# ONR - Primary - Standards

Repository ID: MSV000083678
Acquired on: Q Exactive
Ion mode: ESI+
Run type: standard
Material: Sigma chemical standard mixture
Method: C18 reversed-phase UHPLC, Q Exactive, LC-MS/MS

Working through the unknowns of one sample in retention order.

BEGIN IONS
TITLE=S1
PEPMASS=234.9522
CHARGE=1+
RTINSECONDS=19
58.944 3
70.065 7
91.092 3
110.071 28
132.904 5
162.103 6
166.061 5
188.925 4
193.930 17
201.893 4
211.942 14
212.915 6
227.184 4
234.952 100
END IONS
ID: Unknown.

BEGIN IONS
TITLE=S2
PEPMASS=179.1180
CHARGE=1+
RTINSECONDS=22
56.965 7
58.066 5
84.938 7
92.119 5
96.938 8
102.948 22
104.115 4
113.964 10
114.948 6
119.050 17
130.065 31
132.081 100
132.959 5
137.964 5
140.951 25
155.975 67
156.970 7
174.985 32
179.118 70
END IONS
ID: Not annotated.

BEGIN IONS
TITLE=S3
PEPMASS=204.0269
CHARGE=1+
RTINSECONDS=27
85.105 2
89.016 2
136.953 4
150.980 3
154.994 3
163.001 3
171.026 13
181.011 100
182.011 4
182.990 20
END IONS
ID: Best ion formula, uncertain: C8H7NNaO4+. This ion alone may not settle the call. Some main peaks are unassigned, so the spectrum may be mixed.

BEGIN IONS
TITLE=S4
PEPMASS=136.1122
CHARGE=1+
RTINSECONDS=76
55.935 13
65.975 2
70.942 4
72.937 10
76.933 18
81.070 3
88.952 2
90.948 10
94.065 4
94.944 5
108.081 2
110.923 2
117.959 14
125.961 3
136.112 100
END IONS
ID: Best ion formula, uncertain: C9H14N+.

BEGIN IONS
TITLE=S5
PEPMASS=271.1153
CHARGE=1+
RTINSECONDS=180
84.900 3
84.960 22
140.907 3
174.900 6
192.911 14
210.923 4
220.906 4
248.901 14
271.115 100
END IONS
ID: Likely inorganic or metal-containing ion. (p = 0.80)

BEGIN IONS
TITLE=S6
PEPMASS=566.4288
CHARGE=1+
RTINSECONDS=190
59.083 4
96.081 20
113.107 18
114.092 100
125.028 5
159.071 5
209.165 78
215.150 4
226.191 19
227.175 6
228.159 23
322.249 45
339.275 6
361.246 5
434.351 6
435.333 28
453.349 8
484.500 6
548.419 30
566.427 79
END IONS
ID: Tentatively O=C1CCCCCNC(=O)CCCCCNC(=O)CCCCCNC(=O)CCCCCNC(=O)CCCCCN1 (C30H55N5O5, [M+H]+). (p = 0.57).
Structure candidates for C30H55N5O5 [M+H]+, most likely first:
O=C1CCCCCNC(=O)CCCCCNC(=O)CCCCCNC(=O)CCCCCNC(=O)CCCCCN1 57%
not listed 43%
Annotated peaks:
96.081 = C6H10N+
113.107 = C6H13N2+
114.092 = C6H12NO+
209.165 = C12H21N2O+
215.150 = C9H19N4O2+
226.191 = C12H24N3O+
227.175 = C12H23N2O2+
228.159 = C12H22NO3+
322.249 = C18H32N3O2+
339.275 = C18H35N4O2+
361.246 = C16H33N4O5+
435.333 = C24H43N4O3+
453.349 = C29H45N2O2+
548.419 = C30H54N5O4+
566.427 = C30H56N5O5+ (precursor)

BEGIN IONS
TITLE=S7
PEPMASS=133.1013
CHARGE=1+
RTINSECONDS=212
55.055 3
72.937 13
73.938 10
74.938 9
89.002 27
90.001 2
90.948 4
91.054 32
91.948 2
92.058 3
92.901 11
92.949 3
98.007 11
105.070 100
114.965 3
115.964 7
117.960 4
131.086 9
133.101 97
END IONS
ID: The ion is C10H13+. This scan alone may not settle the call. (p = 0.97).
Annotated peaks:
91.054 = C7H7+
105.070 = C8H9+
133.101 = C10H13+ (precursor)

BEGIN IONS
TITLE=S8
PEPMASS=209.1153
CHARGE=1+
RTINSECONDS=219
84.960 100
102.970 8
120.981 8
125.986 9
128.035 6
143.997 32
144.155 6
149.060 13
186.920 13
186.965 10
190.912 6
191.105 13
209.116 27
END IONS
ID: Losses from the precursor: H2O to 191.105.

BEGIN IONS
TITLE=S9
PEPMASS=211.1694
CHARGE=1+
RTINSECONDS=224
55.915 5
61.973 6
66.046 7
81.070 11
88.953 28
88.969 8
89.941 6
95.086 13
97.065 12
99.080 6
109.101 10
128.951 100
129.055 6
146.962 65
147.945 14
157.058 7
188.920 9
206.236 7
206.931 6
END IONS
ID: Best ion formula, uncertain: C13H23O2+. This spectrum alone may not be enough to confirm it. Some main peaks are unassigned, so the spectrum may be mixed.

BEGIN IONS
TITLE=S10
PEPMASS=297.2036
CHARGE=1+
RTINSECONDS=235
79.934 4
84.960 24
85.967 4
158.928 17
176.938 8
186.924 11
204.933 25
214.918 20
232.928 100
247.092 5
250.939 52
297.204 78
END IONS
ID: Likely inorganic or metal-containing ion. (p = 0.80)

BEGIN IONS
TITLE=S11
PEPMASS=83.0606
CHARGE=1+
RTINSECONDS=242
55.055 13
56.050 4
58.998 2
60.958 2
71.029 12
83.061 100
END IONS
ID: Best ion formula, uncertain: C4H7N2+. This scan alone may not settle the call.

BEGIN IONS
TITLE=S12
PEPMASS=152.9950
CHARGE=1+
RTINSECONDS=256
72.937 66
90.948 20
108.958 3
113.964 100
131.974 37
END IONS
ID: Likely inorganic or metal-containing ion. (p = 0.80)

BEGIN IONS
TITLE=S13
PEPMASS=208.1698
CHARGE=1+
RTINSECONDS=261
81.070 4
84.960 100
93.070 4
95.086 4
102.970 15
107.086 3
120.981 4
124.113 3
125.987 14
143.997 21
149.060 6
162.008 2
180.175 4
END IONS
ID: The ion is C13H22NO+. This ion alone may not settle the call. Some main peaks are unassigned, so the spectrum may be mixed.

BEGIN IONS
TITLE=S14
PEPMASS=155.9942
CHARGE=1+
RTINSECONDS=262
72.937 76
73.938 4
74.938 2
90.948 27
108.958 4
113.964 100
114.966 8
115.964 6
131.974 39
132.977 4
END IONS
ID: Likely inorganic or metal-containing ion. (p = 0.80)

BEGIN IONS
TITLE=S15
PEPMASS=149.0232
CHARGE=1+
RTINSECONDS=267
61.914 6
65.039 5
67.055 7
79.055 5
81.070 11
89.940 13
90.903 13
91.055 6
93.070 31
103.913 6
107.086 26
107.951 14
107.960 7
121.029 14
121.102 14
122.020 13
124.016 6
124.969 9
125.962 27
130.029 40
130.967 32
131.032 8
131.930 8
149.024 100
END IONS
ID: Best ion formula, uncertain: C8H5O3+.
